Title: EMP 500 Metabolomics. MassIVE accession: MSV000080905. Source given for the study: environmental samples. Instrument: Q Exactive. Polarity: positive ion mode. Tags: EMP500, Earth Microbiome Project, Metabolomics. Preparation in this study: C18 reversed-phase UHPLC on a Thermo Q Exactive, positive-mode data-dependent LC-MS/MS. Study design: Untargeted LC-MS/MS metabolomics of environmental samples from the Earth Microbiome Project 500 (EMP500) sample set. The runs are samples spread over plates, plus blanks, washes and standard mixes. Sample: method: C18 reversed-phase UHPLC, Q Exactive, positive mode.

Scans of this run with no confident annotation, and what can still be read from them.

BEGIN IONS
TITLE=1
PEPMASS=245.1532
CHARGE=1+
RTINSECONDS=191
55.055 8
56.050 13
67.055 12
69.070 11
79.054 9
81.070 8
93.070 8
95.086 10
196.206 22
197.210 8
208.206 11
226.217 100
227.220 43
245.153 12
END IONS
Tentative composition C16H21O2+. Much of the strong signal is not assigned to this ion.

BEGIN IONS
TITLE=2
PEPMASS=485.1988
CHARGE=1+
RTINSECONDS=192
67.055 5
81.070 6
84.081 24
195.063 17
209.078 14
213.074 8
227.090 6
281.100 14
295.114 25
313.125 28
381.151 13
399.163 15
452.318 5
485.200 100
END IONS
Low-mass fragments fit 84.081 C5H10N+, 81.070 C6H9+, 67.055 C5H7+. Possible markers: 84.081 (lysine or pipecolate immonium).

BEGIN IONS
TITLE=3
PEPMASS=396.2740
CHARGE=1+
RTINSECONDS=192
58.066 60
67.055 41 C5H7+
79.055 44 C6H7+
81.070 47 C6H9+
93.070 42 C7H9+
95.086 77 C7H11+
109.065 79 C7H9O+
109.101 49 C8H13+
119.086 42 C9H11+
131.086 45 C10H11+
145.101 46 C11H13+
156.033 100
195.043 95
213.054 55
END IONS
Ion formula C22H38NO5+; adduct and structure open. Estimated probability 0.99.

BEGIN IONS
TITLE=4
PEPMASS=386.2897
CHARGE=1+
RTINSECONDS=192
67.055 90 C5H7+
81.070 100 C6H9+
93.070 86 C7H9+
95.049 70 C6H7O+
95.085 90 C7H11+
105.070 73 C8H9+
107.086 43 C8H11+
109.065 39 C7H9O+
109.101 84 C8H13+
121.065 61 C8H9O+
121.101 78 C9H13+
149.097 48
229.109 67
230.117 58
END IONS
Tentative composition C21H40NO5+. Estimated probability 0.86.

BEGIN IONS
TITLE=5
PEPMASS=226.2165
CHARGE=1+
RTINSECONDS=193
55.055 12 C4H7+ (loss of C10H21NO)
56.050 12 C3H6N+ (loss of C11H22O)
67.055 11 C5H7+ (loss of C9H21NO)
69.070 16 C5H9+ (loss of C9H19NO)
81.070 16 C6H9+ (loss of C8H19NO)
84.960 22
93.070 11 C7H9+ (loss of C7H19NO)
95.086 11 C7H11+ (loss of C7H17NO)
107.085 11 C8H11+ (loss of C6H17NO)
143.997 13
162.007 32
184.025 12
196.206 16 C13H26N+ (loss of CH2O)
226.217 100 C14H28NO+ precursor
END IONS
Ion formula C14H28NO+; adduct and structure open. Estimated probability 0.97.

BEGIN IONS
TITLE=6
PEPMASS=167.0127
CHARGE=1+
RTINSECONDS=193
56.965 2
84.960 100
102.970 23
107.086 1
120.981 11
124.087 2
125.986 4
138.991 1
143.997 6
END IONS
Reads as inorganic or metal-containing ion. Estimated probability 0.80.

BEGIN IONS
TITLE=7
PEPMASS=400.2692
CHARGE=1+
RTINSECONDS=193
67.054 38 C5H7+
79.054 33 C6H7+
81.070 54 C6H9+
91.054 39 C7H7+
93.070 46 C7H9+
95.086 34 C7H11+
101.060 36 C5H9O2+
105.070 45 C8H9+
111.044 35 C6H7O2+
119.086 32 C9H11+
129.054 55 C6H9O3+
137.060 49 C8H9O2+
178.014 100
189.127 32 C13H17O+
END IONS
C21H38NO6+; most likely C21H34O6 as [M+NH4]+. No structure assigned. Estimated probability 0.93.

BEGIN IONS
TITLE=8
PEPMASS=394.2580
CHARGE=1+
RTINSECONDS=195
67.055 53 C5H7+
79.054 65 C6H7+
81.070 80 C6H9+
91.054 55 C7H7+
93.070 77 C7H9+
95.085 76 C7H11+
107.085 61 C8H11+
109.065 62 C7H9O+
119.086 52 C9H11+
121.065 54 C8H9O+
131.086 71 C10H11+
135.080 53 C9H11O+
156.032 100
195.044 59 C13H7O2+ (loss of C9H29NO3)
END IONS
Ion formula C22H36NO5+; adduct and structure open. Estimated probability 0.99.

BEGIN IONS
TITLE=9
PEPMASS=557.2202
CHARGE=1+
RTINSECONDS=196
195.063 63 C8H12NaO4+
213.074 26 C8H14NaO5+
281.099 79 C12H18NaO6+
299.110 35 C12H20NaO7+
330.133 11
334.130 18
335.129 5
348.144 35
349.147 15
367.136 40 C16H24NaO8+ (loss of C8H14O5)
385.150 21 C18H25O9+ (loss of C6H13NaO4)
453.171 21 C20H30NaO10+ (loss of C4H8O3)
471.183 12 C20H32NaO11+ (loss of C4H6O2)
557.221 100 C24H38NaO13+ precursor
END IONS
[M+Na]+ of C24H38O13, probably CC(O)CC(=O)OC(C)CC(=O)OC(C)CC(=O)OC(C)CC(=O)OC(C)CC(=O)OC(C)CC(=O)O. Class: Carboxylic acids and derivatives. Estimated probability 0.77.
Candidates for C24H38O13 [M+Na]+, with the chance of each: 0.77 CC(O)CC(=O)OC(C)CC(=O)OC(C)CC(=O)OC(C)CC(=O)OC(C)CC(=O)OC(C)CC(=O)O; 0.23 other

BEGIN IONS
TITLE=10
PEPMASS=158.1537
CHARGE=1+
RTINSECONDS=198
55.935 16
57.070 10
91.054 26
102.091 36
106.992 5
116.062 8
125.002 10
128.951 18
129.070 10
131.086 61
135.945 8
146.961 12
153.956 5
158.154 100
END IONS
C9H20NO+; most likely C9H19NO as [M+H]+. No structure assigned. Much of the strong signal is not assigned to this ion.

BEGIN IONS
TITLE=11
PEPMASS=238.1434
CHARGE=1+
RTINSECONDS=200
67.055 4
81.070 5 C6H9+ (loss of C7H11NO3)
89.060 17
91.054 5 C7H7+ (loss of C6H13NO3)
93.070 6 C7H9+ (loss of C6H11NO3)
95.085 5 C7H11+ (loss of C6H9NO3)
109.065 5 C7H9O+ (loss of C6H11NO2)
119.085 5 C9H11+ (loss of C4H9NO3)
133.086 5
136.112 6 C9H14N+ (loss of C4H6O3)
137.096 2
178.123 100 C11H16NO+ (loss of C2H4O2)
179.126 4
238.144 77 C13H20NO3+ precursor
END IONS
C13H20NO3+; most likely C13H19NO3 as [M+H]+. No structure assigned. Estimated probability 0.73.

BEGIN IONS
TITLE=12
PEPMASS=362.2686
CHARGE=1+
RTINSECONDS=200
93.070 23 C7H9+
95.049 58 C6H7O+
105.070 22 C8H9+
107.085 26 C8H11+
119.086 27 C9H11+
121.101 44 C9H13+
131.085 25 C10H11+
143.086 25 C11H11+
149.096 23 C10H13O+
159.080 100 C11H11O+
161.096 22 C11H13O+
167.107 59 C10H15O2+ (loss of C12H21NO)
171.117 29 C13H15+ (loss of C9H21NO3)
197.132 23 C15H17+ (loss of C7H19NO3)
END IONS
C22H36NO3+; most likely C22H32O3 as [M+NH4]+. No structure assigned. Estimated probability 0.89.

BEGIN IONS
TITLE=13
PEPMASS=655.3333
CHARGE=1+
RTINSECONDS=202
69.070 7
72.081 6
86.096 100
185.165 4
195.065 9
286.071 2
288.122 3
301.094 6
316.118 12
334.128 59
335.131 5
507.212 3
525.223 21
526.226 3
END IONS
Low-mass fragments fit 86.096 C5H12N+, 72.081 C4H10N+, 69.070 C5H9+. Possible markers: 86.096 (leucine or isoleucine immonium).

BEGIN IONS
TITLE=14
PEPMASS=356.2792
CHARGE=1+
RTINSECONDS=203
67.055 10 C5H7+
81.070 12 C6H9+
93.070 17 C7H9+
95.086 13 C7H11+
107.086 11 C8H11+
119.086 10 C9H11+
131.085 9 C10H11+
135.080 11 C9H11O+
145.101 9 C11H13+
247.206 15 C17H27O+ (loss of C3H11NO3)
275.200 100 C18H27O2+ (loss of C2H11NO2)
276.203 10
293.211 23 C18H29O3+ (loss of C2H9NO)
339.195 10
END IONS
Tentative composition C20H38NO4+. Estimated probability 0.82.

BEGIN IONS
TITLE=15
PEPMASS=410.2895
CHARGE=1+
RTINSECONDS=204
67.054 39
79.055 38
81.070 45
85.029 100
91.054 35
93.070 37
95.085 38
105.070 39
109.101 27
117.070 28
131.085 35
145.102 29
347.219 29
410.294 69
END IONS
Ranked ion formulas (unconfirmed): C23H40NO5+, score 0.86. If C23H40NO5+: assigned ions: 145.102 C11H13+, 131.085 C10H11+, 117.070 C9H9+, 109.101 C8H13+, 105.070 C8H9+, 95.085 C7H11+, 93.070 C7H9+, 91.054 C7H7+, 85.029 C4H5O2+, 81.070 C6H9+, 79.055 C6H7+, 67.054 C5H7+.

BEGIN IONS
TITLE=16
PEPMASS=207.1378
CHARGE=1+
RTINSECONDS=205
67.055 14 C5H7+ (loss of C8H12O2)
79.054 24 C6H7+ (loss of C7H12O2)
81.070 10 C6H9+ (loss of C7H10O2)
84.960 100
91.054 20 C7H7+ (loss of C6H12O2)
93.070 80 C7H9+ (loss of C6H10O2)
102.970 22
105.070 14 C8H9+ (loss of C5H10O2)
125.986 17
143.997 38
147.117 42 C11H15+ (loss of C2H4O2)
171.117 22 C13H15+ (loss of 2 H2O)
189.128 11 C13H17O+ (loss of H2O)
207.138 21 C13H19O2+ precursor
END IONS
Ion formula C13H19O2+; adduct and structure open. Estimated probability 0.99.

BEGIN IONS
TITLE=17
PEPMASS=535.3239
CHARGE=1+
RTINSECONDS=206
78.039 2
89.060 3
255.041 2
299.061 2
473.325 17 C27H46NaO5+ (loss of CH2O3)
482.052 3
484.940 3
535.325 100 C28H48NaO8+ precursor
END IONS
C28H48NaO8+; most likely C28H48O8 as [M+Na]+. No structure assigned. Another ion of the same compound would help confirm this. Estimated probability 0.72.

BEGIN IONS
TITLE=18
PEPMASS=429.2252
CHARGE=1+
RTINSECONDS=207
79.054 2 C6H7+
85.028 2 C4H5O2+
95.086 2 C7H11+
105.070 2 C8H9+
109.101 4 C8H13+
119.086 10 C9H11+
133.065 19 C9H9O+
137.060 6 C8H9O2+
242.211 4
245.115 10 C8H22O6P+ (loss of C10H16O3)
247.131 2
348.252 2
412.215 5
429.225 100 C18H38O9P+ precursor
END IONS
A weak lead: LPG 12:0, C18H37O9P, [M+H]+. This scan alone may not settle the call. Estimated probability 0.54.

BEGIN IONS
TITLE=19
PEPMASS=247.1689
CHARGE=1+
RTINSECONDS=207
67.055 33 C5H7+ (loss of C11H16O2)
69.070 23 C5H9+ (loss of C11H14O2)
79.055 28 C6H7+ (loss of C10H16O2)
81.070 32 C6H9+ (loss of C10H14O2)
91.054 76 C7H7+ (loss of C9H16O2)
93.070 30 C7H9+ (loss of C9H14O2)
105.070 77 C8H9+ (loss of C8H14O2)
117.070 25 C9H9+ (loss of C7H14O2)
119.086 59 C9H11+ (loss of C7H12O2)
124.087 100
131.086 38 C10H11+ (loss of C6H12O2)
133.101 62 C10H13+ (loss of C6H10O2)
145.101 73 C11H13+ (loss of C5H10O2)
247.169 98 C16H23O2+ precursor
END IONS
Ion formula C16H23O2+; adduct and structure open. Estimated probability 1.00.

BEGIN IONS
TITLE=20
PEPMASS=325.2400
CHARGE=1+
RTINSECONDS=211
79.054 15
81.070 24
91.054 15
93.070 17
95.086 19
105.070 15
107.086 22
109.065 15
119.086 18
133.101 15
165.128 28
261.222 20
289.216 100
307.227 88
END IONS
Low-mass fragments fit 133.101 C10H13+, 119.086 C9H11+, 107.086 C8H11+, 105.070 C8H9+, 95.086 C7H11+, 93.070 C7H9+, 91.054 C7H7+, 81.070 C6H9+, 79.054 C6H7+.

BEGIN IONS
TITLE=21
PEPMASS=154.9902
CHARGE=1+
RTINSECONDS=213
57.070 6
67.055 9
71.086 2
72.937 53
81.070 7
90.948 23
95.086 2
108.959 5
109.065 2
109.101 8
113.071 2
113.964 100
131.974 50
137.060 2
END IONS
Reads as inorganic or metal-containing ion. Estimated probability 0.80.

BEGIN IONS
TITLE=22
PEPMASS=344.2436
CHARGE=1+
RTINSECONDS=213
81.070 8 C6H9+
89.060 15
93.070 7 C7H9+
95.086 7 C7H11+
107.086 9 C8H11+
109.101 6 C8H13+
133.086 8
137.060 30 C8H9O2+
203.143 6
213.128 5 C15H17O+ (loss of C3H17NO4)
249.148 32 C15H21O3+ (loss of C3H13NO2)
267.159 100 C15H23O4+ (loss of C3H11NO)
268.162 10
303.126 6
END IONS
C18H34NO5+; most likely C18H30O5 as [M+NH4]+. No structure assigned. This scan alone may not settle the call. Estimated probability 0.84.

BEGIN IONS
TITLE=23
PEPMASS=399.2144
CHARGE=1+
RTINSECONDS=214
59.061 11
67.055 8 C5H7+
81.070 7 C6H9+
91.054 7 C7H7+
93.070 7 C7H9+
101.071 40
105.070 7 C8H9+
119.086 9 C9H11+
131.085 9 C10H11+
133.102 7 C10H13+
145.101 7 C11H13+
311.162 10 C18H24NaO3+ (loss of C4H8O2)
381.205 10 C22H30NaO4+ (loss of H2O)
399.215 100 C22H32NaO5+ precursor
END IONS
Tentative composition C22H32NaO5+. This scan alone may not settle the call. Estimated probability 0.71.

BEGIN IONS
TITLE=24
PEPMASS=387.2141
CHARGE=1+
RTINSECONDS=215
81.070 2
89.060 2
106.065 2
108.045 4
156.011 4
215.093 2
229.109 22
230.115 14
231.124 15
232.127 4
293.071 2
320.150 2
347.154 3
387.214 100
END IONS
Tentative composition C21H32NaO5+. This scan alone may not settle the call.

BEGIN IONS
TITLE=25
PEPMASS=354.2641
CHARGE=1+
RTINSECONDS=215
67.054 23 C5H7+
81.070 29 C6H9+
91.054 43 C7H7+
93.070 24 C7H9+
95.085 23 C7H11+
117.070 22 C9H9+
119.086 54 C9H11+
121.101 22 C9H13+
126.022 34
131.086 100 C10H11+
171.117 23 C13H15+ (loss of C7H21NO4)
173.132 24 C13H17+ (loss of C7H19NO4)
197.132 41
233.154 46
END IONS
C20H36NO4+; most likely C20H32O4 as [M+NH4]+. No structure assigned. Estimated probability 0.88.

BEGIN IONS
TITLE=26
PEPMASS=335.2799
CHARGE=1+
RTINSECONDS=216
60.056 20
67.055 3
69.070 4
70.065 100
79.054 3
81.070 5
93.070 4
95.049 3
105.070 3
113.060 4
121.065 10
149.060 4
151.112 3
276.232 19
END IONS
Low-mass fragments fit 121.065 C8H9O+, 70.065 C4H8N+. Possible markers: 70.065 (proline immonium). Ranked ion formulas (unconfirmed): C19H35N4O+, score 0.27.

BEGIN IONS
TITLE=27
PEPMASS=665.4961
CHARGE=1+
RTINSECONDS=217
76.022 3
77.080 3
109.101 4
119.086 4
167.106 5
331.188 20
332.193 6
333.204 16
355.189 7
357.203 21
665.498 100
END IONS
Low-mass fragments fit 119.086 C9H11+, 109.101 C8H13+.

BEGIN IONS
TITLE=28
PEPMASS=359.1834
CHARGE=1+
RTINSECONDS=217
67.055 4 C5H7+
81.070 4 C6H9+
91.054 2 C7H7+
95.049 4 C6H7O+
105.070 5 C8H9+
109.065 4 C7H9O+
109.101 49 C8H13+
133.101 7 C10H13+
143.086 4 C11H11+
145.101 3 C11H13+
161.096 14 C11H13O+ (loss of C10H14O4)
189.091 5 C12H13O2+ (loss of C9H14O3)
341.210 4
359.183 100 C21H27O5+ precursor
END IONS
Tentative composition C21H27O5+. This scan alone may not settle the call. Estimated probability 0.64.

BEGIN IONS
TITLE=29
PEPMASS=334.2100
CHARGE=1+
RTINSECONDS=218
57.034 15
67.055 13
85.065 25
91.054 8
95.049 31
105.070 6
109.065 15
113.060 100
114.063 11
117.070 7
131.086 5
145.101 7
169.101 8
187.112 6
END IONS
Low-mass fragments fit 131.086 C10H11+, 117.070 C9H9+, 113.060 C6H9O2+, 109.065 C7H9O+, 105.070 C8H9+, 95.049 C6H7O+, 91.054 C7H7+, 85.065 C5H9O+, 67.055 C5H7+, 57.034 C3H5O+.
